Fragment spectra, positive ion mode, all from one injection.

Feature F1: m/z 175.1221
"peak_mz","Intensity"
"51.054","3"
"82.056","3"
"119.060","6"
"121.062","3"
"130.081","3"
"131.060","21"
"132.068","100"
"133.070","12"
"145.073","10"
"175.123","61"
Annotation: Likely formula C11H14N2 ([M+H]+, ion C11H15N2+). A better scan would help confirm this. Confidence 0.83. Elutes at 167 s.
Peaks: 175.123: C11H15N2+ (precursor) | 131.060: C8H7N2+ (C3H8 lost) | 119.060: C7H7N2+ (C4H8 lost)
Structure candidates for C11H14N2 [M+H]+, most likely first: 2-Butyl-1H-benzimidazole, CCCCc1nc2ccccc2[nH]1: 0.39 | other: 0.61

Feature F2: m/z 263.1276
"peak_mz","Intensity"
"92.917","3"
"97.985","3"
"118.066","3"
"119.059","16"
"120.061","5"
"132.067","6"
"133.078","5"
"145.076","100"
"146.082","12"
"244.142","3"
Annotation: Ion formula probably C16H15N4+. A better scan would help confirm this. Confidence 0.69. Elutes at 168 s.
Peaks: 145.076: C9H9N2+ | 119.059: C7H7N2+
Structure candidates for C16H14N4 [M+H]+, most likely first: 2-[2-(1H-benzimidazol-2-yl)ethyl]-1H-benzimidazole, c1ccc2[nH]c(CCc3nc4ccccc4[nH]3)nc2c1: 0.27 | other: 0.73

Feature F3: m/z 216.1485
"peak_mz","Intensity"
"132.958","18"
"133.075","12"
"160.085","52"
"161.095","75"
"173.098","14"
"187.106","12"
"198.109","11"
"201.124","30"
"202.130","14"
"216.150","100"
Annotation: Likely formula C13H17N3 ([M+H]+, ion C13H18N3+). Elutes at 171 s.

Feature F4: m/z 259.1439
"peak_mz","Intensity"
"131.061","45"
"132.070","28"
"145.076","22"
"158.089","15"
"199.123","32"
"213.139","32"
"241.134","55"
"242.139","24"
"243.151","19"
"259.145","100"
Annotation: Likely formula C15H18N2O2 ([M+H]+, ion C15H19N2O2+). Confidence 0.79. Elutes at 171 s.
Peaks: 259.145: C15H19N2O2+ (precursor) | 241.134: C15H17N2O+ (H2O lost) | 213.139: C14H17N2+ (CH2O2 lost) | 199.123: C13H15N2+ (C2H4O2 lost) | 145.076: C9H9N2+ | 131.061: C8H7N2+

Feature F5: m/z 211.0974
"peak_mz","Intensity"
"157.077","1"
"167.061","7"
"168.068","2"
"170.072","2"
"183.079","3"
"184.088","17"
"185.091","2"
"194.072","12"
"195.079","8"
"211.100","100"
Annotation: Tentatively 2,3-Phenazinediamine, Nc1cc2nc3ccccc3nc2cc1N or a related isomer (C12H10N4, [M+H]+). Likely class: Diazanaphthalenes. Confidence 0.57. Elutes at 174 s.
Peaks: 211.100: C12H11N4+ (precursor) | 194.072: C12H8N3+ (NH3 lost) | 184.088: C11H10N3+ (HCN lost) | 170.072: C10H8N3+ (C2H3N lost) | 167.061: C11H7N2+ (CH4N2 lost) | 157.077: C10H9N2+ (C2H2N2 lost)
Structure candidates for C12H10N4 [M+H]+, most likely first: 2,3-Phenazinediamine, Nc1cc2nc3ccccc3nc2cc1N: 0.48 | phenazine-2,8-diamine, Nc1ccc2nc3ccc(N)cc3nc2c1: 0.05 | phenazine-2,7-diamine, Nc1ccc2nc3cc(N)ccc3nc2c1: 0.05 | phenazine-1,3-diamine, Nc1cc(N)c2nc3ccccc3nc2c1: 0.03 | other: 0.39

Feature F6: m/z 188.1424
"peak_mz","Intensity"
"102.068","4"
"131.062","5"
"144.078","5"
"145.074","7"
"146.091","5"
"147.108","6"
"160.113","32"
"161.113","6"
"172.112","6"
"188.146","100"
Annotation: Likely formula C13H17N ([M+H]+, ion C13H18N+). Elutes at 176 s.

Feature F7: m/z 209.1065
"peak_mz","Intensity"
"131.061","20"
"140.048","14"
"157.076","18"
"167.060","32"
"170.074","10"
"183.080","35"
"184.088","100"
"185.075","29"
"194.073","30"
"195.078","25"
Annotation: Reads as calcium adduct ion (CaC8H20NONa+). Confidence 0.54. Elutes at 190 s.

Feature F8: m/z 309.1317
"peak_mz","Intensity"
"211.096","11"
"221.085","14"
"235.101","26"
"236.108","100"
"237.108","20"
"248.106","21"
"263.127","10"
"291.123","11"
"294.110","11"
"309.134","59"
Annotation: Reads as metal adduct ion. Confidence 0.65. Elutes at 194 s.

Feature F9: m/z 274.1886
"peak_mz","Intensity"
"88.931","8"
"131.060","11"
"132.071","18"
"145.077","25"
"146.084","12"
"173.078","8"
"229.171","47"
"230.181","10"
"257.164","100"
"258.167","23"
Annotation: Likely formula C16H23N3O ([M+H]+, ion C16H24N3O+). A better scan would help confirm this. Confidence 0.75. Elutes at 195 s.
Peaks: 257.164: C16H21N2O+ (NH3 lost) | 229.171: C15H21N2+ (CH3NO lost) | 145.077: C9H9N2+ | 131.060: C8H7N2+

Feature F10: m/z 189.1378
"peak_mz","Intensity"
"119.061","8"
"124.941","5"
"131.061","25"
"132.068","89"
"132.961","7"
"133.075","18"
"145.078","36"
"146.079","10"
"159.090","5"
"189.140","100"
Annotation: Likely formula C12H16N2 ([M+H]+, ion C12H17N2+). A better scan would help confirm this. Confidence 0.93. Elutes at 201 s.
Peaks: 189.140: C12H17N2+ (precursor) | 159.090: C10H11N2+ (C2H6 lost) | 133.075: C8H9N2+ (C4H8 lost) | 131.061: C8H7N2+ (C4H10 lost) | 119.061: C7H7N2+ (C5H10 lost)
Structure candidates for C12H16N2 [M+H]+, most likely first: 2-pentyl-1H-benzimidazole, CCCCCc1nc2ccccc2[nH]1: 0.27 | 2-(3-methylbutyl)-1H-benzimidazole, CC(C)CCc1nc2ccccc2[nH]1: 0.05 | other: 0.68

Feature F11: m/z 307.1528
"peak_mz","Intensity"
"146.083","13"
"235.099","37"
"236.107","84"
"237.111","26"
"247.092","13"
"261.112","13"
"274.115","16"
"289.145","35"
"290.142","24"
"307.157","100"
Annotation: Ion formula probably C17H23O5+. The call may need more than this one scan. Confidence 0.58. Elutes at 203 s.
Peaks: 307.157: C17H23O5+ (precursor) | 289.145: C17H21O4+ (H2O lost) | 261.112: C15H17O4+ (C2H6O lost) | 235.099: C13H15O4+ (C4H8O lost)

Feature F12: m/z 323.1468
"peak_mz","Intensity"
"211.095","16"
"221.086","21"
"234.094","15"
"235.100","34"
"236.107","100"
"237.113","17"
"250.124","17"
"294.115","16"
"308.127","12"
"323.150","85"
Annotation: Reads as metal adduct ion. Confidence 0.56. Elutes at 203 s.

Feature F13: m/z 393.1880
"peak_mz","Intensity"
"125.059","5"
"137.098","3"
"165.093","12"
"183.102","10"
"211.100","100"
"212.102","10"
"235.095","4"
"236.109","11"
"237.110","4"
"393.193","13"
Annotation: Ion formula probably C21H29O7+. A better scan would help confirm this. Much of the strong signal is not assigned to this ion. Elutes at 207 s.

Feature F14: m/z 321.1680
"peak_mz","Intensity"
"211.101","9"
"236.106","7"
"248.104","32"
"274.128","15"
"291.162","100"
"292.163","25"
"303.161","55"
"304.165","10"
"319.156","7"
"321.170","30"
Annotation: Reads as metal adduct ion. Confidence 0.63. Elutes at 211 s.

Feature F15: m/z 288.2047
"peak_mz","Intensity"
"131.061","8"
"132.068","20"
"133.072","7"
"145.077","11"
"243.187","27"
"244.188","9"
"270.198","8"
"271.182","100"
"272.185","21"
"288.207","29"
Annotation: Likely formula C17H25N3O ([M+H]+, ion C17H26N3O+). Confidence 0.72. Elutes at 212 s.
Peaks: 288.207: C17H26N3O+ (precursor) | 271.182: C17H23N2O+ (NH3 lost) | 270.198: C17H24N3+ (H2O lost) | 243.187: C16H23N2+ (CH3NO lost) | 145.077: C9H9N2+ | 131.061: C8H7N2+

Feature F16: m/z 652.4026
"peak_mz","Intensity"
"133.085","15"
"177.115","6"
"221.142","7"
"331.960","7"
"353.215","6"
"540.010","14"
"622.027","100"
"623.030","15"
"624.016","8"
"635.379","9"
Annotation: Ion formula probably C28H62NO15+. A better scan would help confirm this. Much of the strong signal is not assigned to this ion. Elutes at 218 s.

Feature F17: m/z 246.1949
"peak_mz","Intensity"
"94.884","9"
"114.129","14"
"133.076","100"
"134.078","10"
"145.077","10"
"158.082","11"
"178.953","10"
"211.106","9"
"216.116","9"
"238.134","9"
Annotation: Ranked ion formulas (unconfirmed): C15H24N3+, score 0.59. If right, neutral C15H23N3, [M+H]+. Assuming C15H24N3+: fragments: 145.077 C9H9N2+, 133.076 C8H9N2+, 114.129 C7H16N+. Elutes at 218 s.

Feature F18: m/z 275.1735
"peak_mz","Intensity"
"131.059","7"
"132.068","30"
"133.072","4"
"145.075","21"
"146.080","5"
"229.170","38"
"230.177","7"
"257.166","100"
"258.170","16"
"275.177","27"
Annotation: Likely 9-(1H-benzimidazol-2-yl)nonanoic acid, O=C(O)CCCCCCCCc1nc2ccccc2[nH]1 (C16H22N2O2, [M+H]+). Confidence 0.71. Elutes at 219 s.
Peaks: 275.177: C16H23N2O2+ (precursor) | 257.166: C16H21N2O+ (H2O lost) | 229.170: C15H21N2+ (CH2O2 lost) | 145.075: C9H9N2+ | 131.059: C8H7N2+
Structure candidates for C16H22N2O2 [M+H]+, most likely first: 9-(1H-benzimidazol-2-yl)nonanoic acid, O=C(O)CCCCCCCCc1nc2ccccc2[nH]1: 0.71 | other: 0.29

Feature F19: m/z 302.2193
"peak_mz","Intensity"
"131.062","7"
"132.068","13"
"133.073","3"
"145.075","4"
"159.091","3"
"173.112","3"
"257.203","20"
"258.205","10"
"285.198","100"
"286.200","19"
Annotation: Likely formula C18H27N3O ([M+H]+, ion C18H28N3O+). A better scan would help confirm this. Confidence 0.87. Elutes at 229 s.
Peaks: 285.198: C18H25N2O+ (NH3 lost) | 257.203: C17H25N2+ (CH3NO lost) | 145.075: C9H9N2+ | 131.062: C8H7N2+
Structure candidates for C18H27N3O [M+H]+, most likely first: NC(=O)CCCCCCCCCCc1nc2ccccc2[nH]1 (in silico): 0.17 | other: 0.83

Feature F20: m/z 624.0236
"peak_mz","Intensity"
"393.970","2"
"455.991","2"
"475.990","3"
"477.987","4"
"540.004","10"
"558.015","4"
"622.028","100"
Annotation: Reads as inorganic or metal-containing ion. A better scan would help confirm this. Confidence 0.71. Elutes at 234 s.

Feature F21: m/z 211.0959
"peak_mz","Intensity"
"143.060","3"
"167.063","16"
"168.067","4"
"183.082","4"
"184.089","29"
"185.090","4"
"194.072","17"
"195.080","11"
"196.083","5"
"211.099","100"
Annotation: Likely formula C12H10N4 ([M+H]+, ion C12H11N4+). A better scan would help confirm this. Confidence 0.77. Elutes at 236 s.
Peaks: 211.099: C12H11N4+ (precursor) | 194.072: C12H8N3+ (NH3 lost) | 184.089: C11H10N3+ (HCN lost) | 143.060: C9H7N2+ (C3H4N2 lost)
Structure candidates for C12H10N4 [M+H]+, most likely first: 2,3-Phenazinediamine, Nc1cc2nc3ccccc3nc2cc1N: 0.16 | phenazine-2,7-diamine, Nc1ccc2nc3cc(N)ccc3nc2c1: 0.03 | CC1=C(C)C(C)=C(C#N)C(=C(C#N)C#N)N1: 0.03 | other: 0.78

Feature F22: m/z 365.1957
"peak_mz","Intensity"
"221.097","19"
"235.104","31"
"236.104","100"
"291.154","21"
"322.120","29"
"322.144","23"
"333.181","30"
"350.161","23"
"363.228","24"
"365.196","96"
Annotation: Ion formula probably C21H25N4O2+. A better scan would help confirm this. Much of the strong signal is not assigned to this ion. Elutes at 237 s.

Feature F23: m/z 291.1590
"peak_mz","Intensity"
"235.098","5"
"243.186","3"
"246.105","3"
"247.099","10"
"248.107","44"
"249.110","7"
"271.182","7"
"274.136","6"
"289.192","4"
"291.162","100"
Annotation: Likely formula C18H18N4 ([M+H]+, ion C18H19N4+). Confidence 0.74. Elutes at 238 s.
Peaks: 291.162: C18H19N4+ (precursor) | 274.136: C18H16N3+ (NH3 lost) | 247.099: C15H11N4+ (C3H8 lost) | 246.105: C16H12N3+ (C2H7N lost) | 235.098: C14H11N4+ (C4H8 lost)
Structure candidates for C18H18N4 [M+H]+, most likely first: spiro[1,3-dihydroimidazo[4,5-b]phenazine-2,1'-cyclohexane], c1ccc2nc3cc4c(cc3nc2c1)NC1(CCCCC1)N4: 0.23 | other: 0.77

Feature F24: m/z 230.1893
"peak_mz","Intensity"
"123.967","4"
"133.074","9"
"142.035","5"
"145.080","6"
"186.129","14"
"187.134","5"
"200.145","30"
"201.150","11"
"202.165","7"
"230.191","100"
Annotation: Ion formula probably C16H24N+. Elutes at 246 s.

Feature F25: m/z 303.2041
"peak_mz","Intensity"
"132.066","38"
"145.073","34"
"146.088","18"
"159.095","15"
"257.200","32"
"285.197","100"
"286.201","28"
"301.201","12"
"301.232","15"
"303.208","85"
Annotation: Ion formula probably C18H27N2O2+. Elutes at 256 s.

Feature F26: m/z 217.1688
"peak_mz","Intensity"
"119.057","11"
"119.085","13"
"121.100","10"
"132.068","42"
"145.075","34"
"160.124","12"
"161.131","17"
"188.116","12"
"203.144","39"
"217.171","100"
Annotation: Ion formula C14H21N2+; adduct and structure open. A better scan would help confirm this. Elutes at 257 s.

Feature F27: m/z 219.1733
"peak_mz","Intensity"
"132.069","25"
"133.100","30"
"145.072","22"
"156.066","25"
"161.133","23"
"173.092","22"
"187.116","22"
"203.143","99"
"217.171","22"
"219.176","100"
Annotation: Ion formula C15H23O+; adduct and structure open. Elutes at 260 s.

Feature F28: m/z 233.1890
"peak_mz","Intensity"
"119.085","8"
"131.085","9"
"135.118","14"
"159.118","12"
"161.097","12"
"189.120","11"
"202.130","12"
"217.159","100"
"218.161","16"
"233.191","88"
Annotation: Ion formula probably C16H25O+. Confidence 0.85. Elutes at 269 s.
Peaks: 233.191: C16H25O+ (precursor) | 217.159: C15H21O+ (CH4 lost) | 161.097: C11H13O+ (C5H12 lost) | 159.118: C12H15+ (C4H10O lost) | 135.118: C10H15+ (C6H10O lost) | 131.085: C10H11+ | 119.085: C9H11+
Structure candidates for C16H24O [M+H]+, most likely first: 1-(2,6,6-Trimethyl-2-cyclohexen-1-yl)-1,6-heptadien-3-one, C=CCCC(=O)C=CC1C(C)=CCCC1(C)C: 0.19 | other: 0.81

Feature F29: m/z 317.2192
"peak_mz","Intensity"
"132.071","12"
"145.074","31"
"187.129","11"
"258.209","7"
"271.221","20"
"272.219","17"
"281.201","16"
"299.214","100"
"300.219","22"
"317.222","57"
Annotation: Likely formula C19H28N2O2 ([M+H]+, ion C19H29N2O2+). A better scan would help confirm this. Confidence 0.93. Elutes at 273 s.
Peaks: 317.222: C19H29N2O2+ (precursor) | 299.214: C19H27N2O+ (H2O lost) | 281.201: C19H25N2+ (2 H2O lost) | 145.074: C9H9N2+
Structure candidates for C19H28N2O2 [M+H]+, most likely first: O=C(O)CCCCCCCCCCCc1nc2ccccc2[nH]1 (in silico): 0.19 | other: 0.81

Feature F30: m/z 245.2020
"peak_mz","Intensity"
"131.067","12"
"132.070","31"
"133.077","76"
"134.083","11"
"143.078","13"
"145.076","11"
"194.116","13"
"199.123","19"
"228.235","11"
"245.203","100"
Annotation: Ion formula probably C16H25N2+. A better scan would help confirm this. Elutes at 275 s.

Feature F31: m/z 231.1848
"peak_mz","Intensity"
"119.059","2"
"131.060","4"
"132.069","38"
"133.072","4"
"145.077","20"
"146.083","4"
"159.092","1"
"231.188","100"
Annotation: [M+H]+ of C15H22N2; best candidate, uncertain: 2-octyl-1H-benzimidazole, CCCCCCCCc1nc2ccccc2[nH]1. Likely class: Benzimidazoles. Confidence 0.68. Elutes at 279 s.
Peaks: 231.188: C15H23N2+ (precursor) | 145.077: C9H9N2+ (C6H14 lost) | 131.060: C8H7N2+ | 119.059: C7H7N2+
Structure candidates for C15H22N2 [M+H]+, most likely first: 2-octyl-1H-benzimidazole, CCCCCCCCc1nc2ccccc2[nH]1: 0.68 | other: 0.32

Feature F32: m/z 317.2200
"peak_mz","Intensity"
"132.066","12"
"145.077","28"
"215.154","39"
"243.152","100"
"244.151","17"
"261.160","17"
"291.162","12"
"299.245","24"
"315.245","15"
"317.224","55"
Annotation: Mass differences fit C4H8 to 261.160. Ranked ion formulas (unconfirmed): C19H29N2O2+, score 0.75. If right, neutral C19H28N2O2, [M+H]+. Assuming C19H29N2O2+: assigned ions: 261.160 C15H21N2O2+, 243.152 C15H19N2O+, 215.154 C14H19N2+, 145.077 C9H9N2+. Elutes at 295 s.

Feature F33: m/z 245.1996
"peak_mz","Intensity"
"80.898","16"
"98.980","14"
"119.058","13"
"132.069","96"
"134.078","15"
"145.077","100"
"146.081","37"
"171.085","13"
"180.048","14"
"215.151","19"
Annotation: Ion formula probably C16H25N2+. Elutes at 297 s.

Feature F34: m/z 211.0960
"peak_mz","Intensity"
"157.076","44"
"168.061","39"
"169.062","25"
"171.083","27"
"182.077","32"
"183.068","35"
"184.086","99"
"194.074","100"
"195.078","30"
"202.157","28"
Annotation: Ion formula C12H11N4+; adduct and structure open. Elutes at 305 s.

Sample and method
Instrument: impact
Extract: carbon solid-phase filter
Method: injection 20 uL
Material: sea surface water
Project: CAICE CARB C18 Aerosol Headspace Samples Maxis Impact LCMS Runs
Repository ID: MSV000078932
